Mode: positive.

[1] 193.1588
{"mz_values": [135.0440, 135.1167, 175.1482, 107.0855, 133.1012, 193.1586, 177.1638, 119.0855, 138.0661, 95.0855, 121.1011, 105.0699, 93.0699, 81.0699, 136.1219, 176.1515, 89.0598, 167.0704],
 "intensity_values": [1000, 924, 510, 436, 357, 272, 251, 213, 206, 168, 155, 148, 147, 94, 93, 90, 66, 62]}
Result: Likely formula C13H20O ([M+H]+, ion C13H21O+). Estimated probability 0.76. RT = 6.0 min.
Peaks: 81.0699 C6H9+; 93.0699 C7H9+; 95.0855 C7H11+ loss of C6H10O; 105.0699 C8H9+ loss of C5H12O; 107.0855 C8H11+ loss of C5H10O; 119.0855 C9H11+ loss of C4H10O; 133.1012 C10H13+ loss of C3H8O; 175.1482 C13H19+ loss of H2O; 193.1586 C13H21O+ precursor

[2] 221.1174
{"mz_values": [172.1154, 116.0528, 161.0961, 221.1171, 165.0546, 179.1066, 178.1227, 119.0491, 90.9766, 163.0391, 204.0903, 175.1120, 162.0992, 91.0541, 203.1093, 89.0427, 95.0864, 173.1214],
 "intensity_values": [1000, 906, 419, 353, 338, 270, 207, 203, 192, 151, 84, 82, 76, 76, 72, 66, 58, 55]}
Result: Likely formula C13H16O3 ([M+H]+, ion C13H17O3+). Much of the strong signal is not assigned to this ion. RT = 6.0 min

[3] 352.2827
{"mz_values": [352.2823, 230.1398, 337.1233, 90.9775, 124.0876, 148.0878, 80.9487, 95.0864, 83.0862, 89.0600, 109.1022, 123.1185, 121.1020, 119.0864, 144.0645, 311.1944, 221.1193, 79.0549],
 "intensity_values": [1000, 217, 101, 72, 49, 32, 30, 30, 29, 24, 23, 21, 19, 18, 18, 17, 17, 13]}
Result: Ion formula C19H39NNaO3+; adduct and structure open. Another ion of the same compound would help confirm this. RT = 6.0 min

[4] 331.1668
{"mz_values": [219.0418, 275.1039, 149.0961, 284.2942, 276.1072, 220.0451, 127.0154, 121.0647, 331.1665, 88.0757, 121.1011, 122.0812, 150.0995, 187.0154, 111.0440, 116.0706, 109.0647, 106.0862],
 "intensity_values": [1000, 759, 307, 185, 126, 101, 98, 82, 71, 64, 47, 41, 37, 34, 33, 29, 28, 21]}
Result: Tentatively (3,5-ditert-butyl-4-hydroxyphenyl) dimethyl phosphate, COP(=O)(OC)Oc1cc(C(C)(C)C)c(O)c(C(C)(C)C)c1 (C16H27O5P, [M+H]+). Likely class: Organic phosphoric acids and derivatives. Estimated probability 0.55. RT = 6.1 min.
Peaks: 121.0647 C8H9O+; 127.0154 C2H8O4P+; 149.0961 C10H13O+; 219.0418 C8H12O5P+; 275.1039 C12H20O5P+ loss of C4H8; 331.1665 C16H28O5P+ precursor
Candidates for C16H27O5P [M+H]+, with the chance of each: (3,5-ditert-butyl-4-hydroxyphenyl) dimethyl phosphate, COP(=O)(OC)Oc1cc(C(C)(C)C)c(O)c(C(C)(C)C)c1 (0.55); not listed (0.45)

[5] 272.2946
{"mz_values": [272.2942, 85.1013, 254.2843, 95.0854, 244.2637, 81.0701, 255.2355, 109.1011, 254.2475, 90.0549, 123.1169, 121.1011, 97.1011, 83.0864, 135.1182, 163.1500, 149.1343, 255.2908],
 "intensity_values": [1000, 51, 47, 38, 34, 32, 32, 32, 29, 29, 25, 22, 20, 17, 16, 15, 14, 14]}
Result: Likely formula C17H37NO ([M+H]+, ion C17H38NO+). Estimated probability 0.74. RT = 6.1 min.
Peaks: 81.0701 C6H9+; 83.0864 C6H11+; 85.1013 C6H13+; 95.0854 C7H11+; 97.1011 C7H13+; 109.1011 C8H13+; 244.2637 C15H34NO+ loss of C2H4; 254.2843 C17H36N+ loss of H2O; 272.2942 C17H38NO+ precursor

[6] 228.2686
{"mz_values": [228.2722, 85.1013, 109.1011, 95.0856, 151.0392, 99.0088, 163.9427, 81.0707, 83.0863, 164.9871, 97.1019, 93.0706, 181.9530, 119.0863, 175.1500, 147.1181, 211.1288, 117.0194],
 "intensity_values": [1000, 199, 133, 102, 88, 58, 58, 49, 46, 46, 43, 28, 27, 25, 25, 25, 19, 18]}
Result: Formula candidates: C15H34N+, score 0.66. Top candidate: [M+H]+ of C15H33N. Assuming C15H34N+: fragments: 97.1019 C7H13+, 85.1013 C6H13+, 83.0863 C6H11+. RT = 6.1 min

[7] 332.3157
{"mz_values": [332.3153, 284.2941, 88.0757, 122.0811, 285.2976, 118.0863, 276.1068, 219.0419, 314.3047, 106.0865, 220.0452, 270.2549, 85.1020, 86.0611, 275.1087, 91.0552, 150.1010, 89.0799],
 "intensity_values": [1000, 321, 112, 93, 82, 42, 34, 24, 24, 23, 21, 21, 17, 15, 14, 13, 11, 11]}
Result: Ion formula probably C19H42NO3+. Possibly formed in the source. Estimated probability 0.81. RT = 6.1 min.
Peaks: 85.1020 C6H13+; 86.0611 C4H8NO+; 88.0757 C4H10NO+; 91.0552 C7H7+; 106.0865 C4H12NO2+; 118.0863 C5H12NO2+; 122.0811 C4H12NO3+; 284.2941 C18H38NO+ loss of CH4O2; 314.3047 C19H40NO2+ loss of H2O; 332.3153 C19H42NO3+ precursor

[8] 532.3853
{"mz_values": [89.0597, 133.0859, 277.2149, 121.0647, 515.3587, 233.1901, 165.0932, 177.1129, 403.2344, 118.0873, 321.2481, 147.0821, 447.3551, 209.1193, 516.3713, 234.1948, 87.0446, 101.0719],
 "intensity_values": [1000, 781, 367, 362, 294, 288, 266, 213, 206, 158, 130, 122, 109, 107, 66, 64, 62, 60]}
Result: [M+NH4]+ of C28H50O8, probably CC(C)(C)CC(C)(C)c1ccc(OCCOCCOCCOCCOCCOCCOCCO)cc1. Likely class: Benzene and substituted derivatives. Estimated probability 0.73. RT = 6.1 min.
Peaks: 87.0446 C4H7O2+; 121.0647 C8H9O+; 209.1193 C15H15N+•; 233.1901 C16H25O+; 277.2149 C18H29O2+; 403.2344 C20H35O8+; 515.3587 C28H51O8+ loss of NH3
Candidates for C28H50O8 [M+NH4]+, with the chance of each: CC(C)(C)CC(C)(C)c1ccc(OCCOCCOCCOCCOCCOCCOCCO)cc1 (0.73); not listed (0.27)

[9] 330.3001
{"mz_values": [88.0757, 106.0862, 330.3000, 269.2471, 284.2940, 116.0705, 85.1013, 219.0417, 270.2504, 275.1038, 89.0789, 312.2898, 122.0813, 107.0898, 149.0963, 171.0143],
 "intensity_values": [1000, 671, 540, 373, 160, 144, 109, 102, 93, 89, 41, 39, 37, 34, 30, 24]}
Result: [M+H]+ of C19H39NO3; a weak lead is N,N-bis(2-hydroxyethyl)pentadecanamide, CCCCCCCCCCCCCCC(=O)N(CCO)CCO or something close to it. Likely class: Fatty Acyls. Estimated probability 0.53. RT = 6.1 min.
Peaks: 85.1013 C6H13+; 88.0757 C4H10NO+; 106.0862 C4H12NO2+; 116.0705 C5H10NO2+; 269.2471 C17H33O2+ loss of C2H7NO; 284.2940 C18H38NO+ loss of CH2O2; 330.3000 C19H40NO3+ precursor
Candidates for C19H39NO3 [M+H]+, with the chance of each: N,N-bis(2-hydroxyethyl)pentadecanamide, CCCCCCCCCCCCCCC(=O)N(CCO)CCO (0.53); not listed (0.47)

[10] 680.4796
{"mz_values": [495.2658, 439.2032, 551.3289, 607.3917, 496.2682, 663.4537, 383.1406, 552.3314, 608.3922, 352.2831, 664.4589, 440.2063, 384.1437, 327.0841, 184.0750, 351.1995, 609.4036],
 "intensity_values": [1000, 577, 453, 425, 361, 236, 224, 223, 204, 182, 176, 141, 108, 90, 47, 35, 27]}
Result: [M+NH4]+ of C42H63O4P, probably Tris(2,4-di-tert-butylphenyl)phosphate, CC(C)(C)c1ccc(OP(=O)(Oc2ccc(C(C)(C)C)cc2C(C)(C)C)Oc2ccc(C(C)(C)C)cc2C(C)(C)C)c(C(C)(C)C)c1. Likely class: Organic phosphoric acids and derivatives. Estimated probability 0.85. RT = 6.1 min.
Peaks: 184.0750 C12H10NO+; 383.1406 C22H24O4P+; 439.2032 C26H32O4P+; 495.2658 C30H40O4P+; 551.3289 C34H48O4P+; 607.3917 C38H56O4P+ loss of C4H11N; 663.4537 C42H64O4P+ loss of NH3; 664.4589 C42H65O4P+•
Candidates for C42H63O4P [M+NH4]+, with the chance of each: Tris(2,4-di-tert-butylphenyl)phosphate, CC(C)(C)c1ccc(OP(=O)(Oc2ccc(C(C)(C)C)cc2C(C)(C)C)Oc2ccc(C(C)(C)C)cc2C(C)(C)C)c(C(C)(C)C)c1 (0.85); not listed (0.15)

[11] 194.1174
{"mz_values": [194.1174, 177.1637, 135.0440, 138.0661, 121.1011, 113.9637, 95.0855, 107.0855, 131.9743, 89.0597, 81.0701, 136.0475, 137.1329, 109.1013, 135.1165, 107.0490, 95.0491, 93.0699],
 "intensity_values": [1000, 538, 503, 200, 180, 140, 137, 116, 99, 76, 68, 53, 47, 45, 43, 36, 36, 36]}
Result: Ion formula C11H16NO2+; adduct and structure open. A better scan would help confirm this. Estimated probability 0.97. RT = 6.2 min.
Peaks: 81.0701 C6H9+; 93.0699 C7H9+; 95.0491 C6H7O+ loss of C5H9NO; 95.0855 C7H11+ loss of C4H5NO2; 107.0490 C7H7O+ loss of C4H9NO; 107.0855 C8H11+ loss of C3H5NO2; 109.1013 C8H13+ loss of C3H3NO2; 135.0440 C8H7O2+ loss of C3H9N; 194.1174 C11H16NO2+ precursor

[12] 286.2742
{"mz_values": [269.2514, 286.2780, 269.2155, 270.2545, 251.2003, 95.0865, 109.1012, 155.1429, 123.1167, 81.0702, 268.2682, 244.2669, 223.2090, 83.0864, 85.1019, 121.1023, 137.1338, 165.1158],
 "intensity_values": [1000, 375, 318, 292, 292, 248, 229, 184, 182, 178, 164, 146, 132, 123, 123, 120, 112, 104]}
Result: Ion formula C17H36NO2+; adduct and structure open. RT = 6.2 min

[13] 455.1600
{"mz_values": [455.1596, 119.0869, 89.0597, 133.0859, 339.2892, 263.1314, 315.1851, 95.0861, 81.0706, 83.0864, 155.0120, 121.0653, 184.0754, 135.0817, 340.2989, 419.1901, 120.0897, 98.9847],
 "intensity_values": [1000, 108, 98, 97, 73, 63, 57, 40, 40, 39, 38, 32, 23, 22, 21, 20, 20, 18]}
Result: Small ions: 121.0653 C8H9O+, 95.0861 C7H11+, 89.0597 C4H9O2+, 83.0864 C6H11+, 81.0706 C6H9+. Commonly read as 89.0597 (polyethylene glycol unit), though other structures fit. RT = 6.2 min

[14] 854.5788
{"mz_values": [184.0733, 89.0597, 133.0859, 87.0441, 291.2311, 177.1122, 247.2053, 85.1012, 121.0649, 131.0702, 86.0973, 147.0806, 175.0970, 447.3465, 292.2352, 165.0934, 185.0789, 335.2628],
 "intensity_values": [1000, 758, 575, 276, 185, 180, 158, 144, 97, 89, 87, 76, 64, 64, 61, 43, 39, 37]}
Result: Small ions: 89.0597 C4H9O2+, 87.0441 C4H7O2+, 86.0973 C5H12N+, 85.1012 C6H13+. Commonly read as 89.0597 (polyethylene glycol unit), though other structures fit. RT = 6.2 min

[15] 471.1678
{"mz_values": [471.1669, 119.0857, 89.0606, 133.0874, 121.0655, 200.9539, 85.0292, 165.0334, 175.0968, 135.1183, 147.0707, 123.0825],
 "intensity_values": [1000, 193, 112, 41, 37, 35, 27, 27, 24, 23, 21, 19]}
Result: Small ions: 121.0655 C8H9O+, 119.0857 C9H11+, 89.0606 C4H9O2+, 85.0292 C4H5O2+. Commonly read as 89.0606 (polyethylene glycol unit), though other structures fit. RT = 6.3 min

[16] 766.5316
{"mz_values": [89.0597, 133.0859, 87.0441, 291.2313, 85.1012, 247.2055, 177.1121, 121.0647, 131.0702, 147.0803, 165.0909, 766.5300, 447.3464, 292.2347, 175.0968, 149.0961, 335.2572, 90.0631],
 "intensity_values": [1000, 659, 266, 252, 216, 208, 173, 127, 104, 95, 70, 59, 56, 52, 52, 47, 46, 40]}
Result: [M+NH4]+ of C39H72O13; a weak lead is CCCCCCCCCc1ccc(OCCOCCOCCOCCOCCOCCOCCOCCOCCOCCOCCOCCO)cc1 or something close to it. Estimated probability 0.52. RT = 6.3 min.
Peaks: 85.1012 C6H13+; 87.0441 C4H7O2+; 89.0597 C4H9O2+; 121.0647 C8H9O+; 131.0702 C6H11O3+; 133.0859 C6H13O3+; 147.0803 C10H11O+; 149.0961 C10H13O+; 165.0909 C10H13O2+; 175.0968 C8H15O4+; 177.1121 C8H17O4+; 247.2055 C17H27O+; 291.2313 C19H31O2+; 335.2572 C21H35O3+; 766.5300 C39H76NO13+ precursor
Candidates for C39H72O13 [M+NH4]+, with the chance of each: CCCCCCCCCc1ccc(OCCOCCOCCOCCOCCOCCOCCOCCOCCOCCOCCOCCO)cc1 (0.33); CCCCCCC(C)(C)c1ccc(OCCOCCOCCOCCOCCOCCOCCOCCOCCOCCOCCOCCO)cc1 (0.04); not listed (0.63)

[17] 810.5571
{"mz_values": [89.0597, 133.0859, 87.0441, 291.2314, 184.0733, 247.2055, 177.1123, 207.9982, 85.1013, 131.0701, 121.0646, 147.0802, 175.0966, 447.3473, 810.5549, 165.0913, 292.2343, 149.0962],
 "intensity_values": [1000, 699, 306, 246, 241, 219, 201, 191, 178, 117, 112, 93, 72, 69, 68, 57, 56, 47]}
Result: [M+NH4]+ of C41H76O14; a weak lead is CCCCCCCCCc1ccc(OCCOCCOCCOCCOCCOCCOCCOCCOCCOCCOCCOCCOCCO)cc1 or something close to it. Estimated probability 0.52. RT = 6.3 min.
Peaks: 85.1013 C6H13+; 87.0441 C4H7O2+; 89.0597 C4H9O2+; 121.0646 C8H9O+; 131.0701 C6H11O3+; 133.0859 C6H13O3+; 147.0802 C10H11O+; 149.0962 C10H13O+; 165.0913 C10H13O2+; 175.0966 C8H15O4+; 177.1123 C8H17O4+; 184.0733 C9H12O4+•; 247.2055 C17H27O+; 291.2314 C19H31O2+; 810.5549 C41H80NO14+ precursor
Candidates for C41H76O14 [M+NH4]+, with the chance of each: CCCCCCCCCc1ccc(OCCOCCOCCOCCOCCOCCOCCOCCOCCOCCOCCOCCOCCO)cc1 (0.23); CCCCCCC(C)(C)c1ccc(OCCOCCOCCOCCOCCOCCOCCOCCOCCOCCOCCOCCOCCO)cc1 (0.05); CCC(C)CCC(CC)c1ccc(OCCOCCOCCOCCOCCOCCOCCOCCOCCOCCOCCOCCOCCO)cc1 (0.05); CCCCCC(C)(CC)c1ccc(OCCOCCOCCOCCOCCOCCOCCOCCOCCOCCOCCOCCOCCO)cc1 (0.03); not listed (0.64)

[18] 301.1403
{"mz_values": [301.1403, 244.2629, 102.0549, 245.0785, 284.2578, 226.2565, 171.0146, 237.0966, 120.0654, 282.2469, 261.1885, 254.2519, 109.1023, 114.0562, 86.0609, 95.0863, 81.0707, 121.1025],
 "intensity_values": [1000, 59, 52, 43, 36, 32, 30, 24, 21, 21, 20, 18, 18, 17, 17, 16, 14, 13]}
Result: Ion formula probably C16H22NaO4+. A better scan would help confirm this. RT = 6.3 min

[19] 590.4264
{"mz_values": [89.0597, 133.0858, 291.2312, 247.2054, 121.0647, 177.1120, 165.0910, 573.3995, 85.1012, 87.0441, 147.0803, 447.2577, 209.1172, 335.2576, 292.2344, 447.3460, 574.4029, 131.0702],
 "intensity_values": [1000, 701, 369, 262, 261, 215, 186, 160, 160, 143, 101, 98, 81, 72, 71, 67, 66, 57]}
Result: [M+NH4]+ of C31H56O9; a weak lead is CCCCCCCCCc1ccc(OCCOCCOCCOCCOCCOCCOCCOCCO)cc1 or something close to it. Likely class: Phenol ethers. Estimated probability 0.52. RT = 6.3 min.
Peaks: 85.1012 C6H13+; 87.0441 C4H7O2+; 121.0647 C8H9O+; 131.0702 C6H11O3+; 147.0803 C10H11O+; 165.0910 C10H13O2+; 209.1172 C12H17O3+; 247.2054 C17H27O+; 291.2312 C19H31O2+; 447.2577 C22H39O9+; 447.3460 C28H47O4+; 573.3995 C31H57O9+ loss of NH3
Candidates for C31H56O9 [M+NH4]+, with the chance of each: CCCCCCCCCc1ccc(OCCOCCOCCOCCOCCOCCOCCOCCO)cc1 (0.30); CCCCCCC(C)(C)c1ccc(OCCOCCOCCOCCOCCOCCOCCOCCO)cc1 (0.20); not listed (0.50)

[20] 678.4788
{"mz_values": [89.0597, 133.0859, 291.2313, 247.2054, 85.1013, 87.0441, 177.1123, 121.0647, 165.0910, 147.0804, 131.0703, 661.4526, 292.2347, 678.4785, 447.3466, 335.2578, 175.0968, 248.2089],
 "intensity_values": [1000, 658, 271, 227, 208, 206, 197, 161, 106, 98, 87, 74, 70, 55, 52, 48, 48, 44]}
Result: [M+NH4]+ of C35H64O11; a weak lead is CCCCCCCCCc1ccc(OCCOCCOCCOCCOCCOCCOCCOCCOCCOCCO)cc1 or something close to it. Likely class: Phenol ethers. Estimated probability 0.52. RT = 6.3 min.
Peaks: 85.1013 C6H13+; 87.0441 C4H7O2+; 89.0597 C4H9O2+; 121.0647 C8H9O+; 131.0703 C6H11O3+; 133.0859 C6H13O3+; 147.0804 C10H11O+; 165.0910 C10H13O2+; 175.0968 C8H15O4+; 177.1123 C8H17O4+; 247.2054 C17H27O+; 291.2313 C19H31O2+; 335.2578 C21H35O3+; 661.4526 C35H65O11+ loss of NH3; 678.4785 C35H68NO11+ precursor
Candidates for C35H64O11 [M+NH4]+, with the chance of each: CCCCCCCCCc1ccc(OCCOCCOCCOCCOCCOCCOCCOCCOCCOCCO)cc1 (0.18); CCCCCCC(C)(C)c1ccc(OCCOCCOCCOCCOCCOCCOCCOCCOCCOCCO)cc1 (0.14); CC(C)CC(C)CC(C)c1ccc(OCCOCCOCCOCCOCCOCCOCCOCCOCCOCCO)cc1 (0.06); not listed (0.62)

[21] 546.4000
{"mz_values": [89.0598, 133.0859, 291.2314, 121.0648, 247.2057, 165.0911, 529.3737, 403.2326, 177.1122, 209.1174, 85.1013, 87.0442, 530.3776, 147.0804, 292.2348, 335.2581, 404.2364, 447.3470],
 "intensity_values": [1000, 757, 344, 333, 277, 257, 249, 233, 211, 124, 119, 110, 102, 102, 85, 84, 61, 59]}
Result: [M+NH4]+ of C29H52O8; a weak lead is CCCCCCCCCc1ccc(OCCOCCOCCOCCOCCOCCOCCO)cc1 or something close to it. Likely class: Benzene and substituted derivatives. Estimated probability 0.52. RT = 6.3 min.
Peaks: 85.1013 C6H13+; 87.0442 C4H7O2+; 121.0648 C8H9O+; 147.0804 C10H11O+; 165.0911 C10H13O2+; 209.1174 C12H17O3+; 247.2057 C17H27O+; 291.2314 C19H31O2+; 403.2326 C20H35O8+; 447.3470 C28H47O4+ loss of CH9NO4; 529.3737 C29H53O8+ loss of NH3
Candidates for C29H52O8 [M+NH4]+, with the chance of each: CCCCCCCCCc1ccc(OCCOCCOCCOCCOCCOCCOCCO)cc1 (0.22); CCCCCCC(C)(C)c1ccc(OCCOCCOCCOCCOCCOCCOCCO)cc1 (0.18); not listed (0.60)

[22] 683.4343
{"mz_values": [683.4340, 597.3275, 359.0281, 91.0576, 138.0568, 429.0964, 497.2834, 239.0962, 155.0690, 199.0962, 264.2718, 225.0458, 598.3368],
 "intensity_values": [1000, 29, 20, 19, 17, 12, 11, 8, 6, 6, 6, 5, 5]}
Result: Ion formula C35H64NaO11+; adduct and structure open. Another ion of the same compound would help confirm this. RT = 6.3 min

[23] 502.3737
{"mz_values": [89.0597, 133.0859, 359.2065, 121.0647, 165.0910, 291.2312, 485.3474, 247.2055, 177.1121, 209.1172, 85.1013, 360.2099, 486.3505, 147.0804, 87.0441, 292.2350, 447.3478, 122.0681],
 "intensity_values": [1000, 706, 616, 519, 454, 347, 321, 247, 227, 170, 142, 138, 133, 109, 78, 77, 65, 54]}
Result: [M+NH4]+ of C27H48O7; a weak lead is CCCCCCCCCc1ccc(OCCOCCOCCOCCOCCOCCO)cc1 or something close to it. Likely class: Benzene and substituted derivatives. Estimated probability 0.51. RT = 6.3 min.
Peaks: 85.1013 C6H13+; 87.0441 C4H7O2+; 121.0647 C8H9O+; 147.0804 C10H11O+; 165.0910 C10H13O2+; 209.1172 C12H17O3+; 247.2055 C17H27O+; 359.2065 C18H31O7+; 485.3474 C27H49O7+ loss of NH3
Candidates for C27H48O7 [M+NH4]+, with the chance of each: CCCCCCC(C)(C)c1ccc(OCCOCCOCCOCCOCCOCCO)cc1 (0.21); CCCCCCCCCc1ccc(OCCOCCOCCOCCOCCOCCO)cc1 (0.14); not listed (0.65)

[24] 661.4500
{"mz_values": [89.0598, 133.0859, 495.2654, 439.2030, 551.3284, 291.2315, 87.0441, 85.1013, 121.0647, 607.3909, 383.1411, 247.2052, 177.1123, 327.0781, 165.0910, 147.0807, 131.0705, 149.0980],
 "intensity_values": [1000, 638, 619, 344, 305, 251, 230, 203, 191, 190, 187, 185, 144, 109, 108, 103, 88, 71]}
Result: [M+H]+ of C35H64O11; a weak lead is CCCCCCCCCc1ccc(OCCOCCOCCOCCOCCOCCOCCOCCOCCOCCO)cc1 or something close to it. Estimated probability 0.51. RT = 6.3 min.
Peaks: 85.1013 C6H13+; 87.0441 C4H7O2+; 89.0598 C4H9O2+; 121.0647 C8H9O+; 131.0705 C6H11O3+; 133.0859 C6H13O3+; 147.0807 C10H11O+; 165.0910 C10H13O2+; 177.1123 C8H17O4+; 247.2052 C17H27O+; 291.2315 C19H31O2+
Candidates for C35H64O11 [M+H]+, with the chance of each: CCCCCCCCCc1ccc(OCCOCCOCCOCCOCCOCCOCCOCCOCCOCCO)cc1 (0.28); CC(C)C(C)CC(C)(C)c1ccc(OCCOCCOCCOCCOCCOCCOCCOCCOCCOCCO)cc1 (0.07); CCCCCCC(C)(C)c1ccc(OCCOCCOCCOCCOCCOCCOCCOCCOCCOCCO)cc1 (0.03); CCC(C)CCC(CC)c1ccc(OCCOCCOCCOCCOCCOCCOCCOCCOCCOCCO)cc1 (0.03); CC(C)CCCCCCc1ccc(OCCOCCOCCOCCOCCOCCOCCOCCOCCOCCO)cc1 (0.03); not listed (0.56)

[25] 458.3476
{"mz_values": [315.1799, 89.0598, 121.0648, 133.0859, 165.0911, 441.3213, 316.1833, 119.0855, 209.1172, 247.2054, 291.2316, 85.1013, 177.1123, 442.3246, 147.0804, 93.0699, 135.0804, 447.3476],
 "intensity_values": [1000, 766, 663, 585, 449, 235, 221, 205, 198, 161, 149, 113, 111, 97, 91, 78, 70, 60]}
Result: [M+NH4]+ of C25H44O6; a weak lead is CCCCCCCCCc1ccc(OCCOCCOCCOCCOCCO)cc1 or something close to it. Likely class: Benzene and substituted derivatives. Estimated probability 0.51. RT = 6.4 min.
Peaks: 85.1013 C6H13+; 93.0699 C7H9+; 119.0855 C9H11+; 121.0648 C8H9O+; 135.0804 C9H11O+; 147.0804 C10H11O+; 165.0911 C10H13O2+; 209.1172 C12H17O3+; 247.2054 C17H27O+; 315.1799 C16H27O6+; 441.3213 C25H45O6+ loss of NH3
Candidates for C25H44O6 [M+NH4]+, with the chance of each: CCCCCCC(C)(C)c1ccc(OCCOCCOCCOCCOCCO)cc1 (0.28); CCCCCCCCCc1ccc(OCCOCCOCCOCCOCCO)cc1 (0.14); not listed (0.58)

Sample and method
The study covers: Homo sapiens, Propionibacterium acnes
MS platform: Q Exactive
Preparation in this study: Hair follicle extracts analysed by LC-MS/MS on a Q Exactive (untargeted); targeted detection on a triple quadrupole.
Project: hair follicles propimycin detection
